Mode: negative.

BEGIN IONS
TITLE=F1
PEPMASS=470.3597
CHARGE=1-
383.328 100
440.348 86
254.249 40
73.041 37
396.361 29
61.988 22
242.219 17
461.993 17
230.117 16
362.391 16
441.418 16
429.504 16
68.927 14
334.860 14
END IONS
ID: Neutral losses: CH2O to 440.348. Ranked ion formulas (unconfirmed): C25H48N3O5-, score 0.62. Under C25H48N3O5-: fragments: 440.348 C24H46N3O4-, 383.328 C22H43N2O3-, 254.249 C16H32NO-, 73.041 C2H5N2O-. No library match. RT = 12.8 min Energy setting: 30.

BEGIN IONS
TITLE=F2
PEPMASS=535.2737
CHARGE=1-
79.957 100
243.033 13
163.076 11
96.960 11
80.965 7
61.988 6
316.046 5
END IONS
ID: Ranked ion formulas (unconfirmed): C29H43O7S-, score 0.44. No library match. RT = 12.8 min Energy setting: 30.

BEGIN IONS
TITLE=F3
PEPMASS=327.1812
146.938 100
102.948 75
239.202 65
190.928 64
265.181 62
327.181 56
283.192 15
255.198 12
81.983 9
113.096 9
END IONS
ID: The ion is C17H27O6-. The spectrum may be mixed. RT = 12.8 min Energy setting: 30.

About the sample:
MS platform: Thermo Scientific Q Exactive Plus
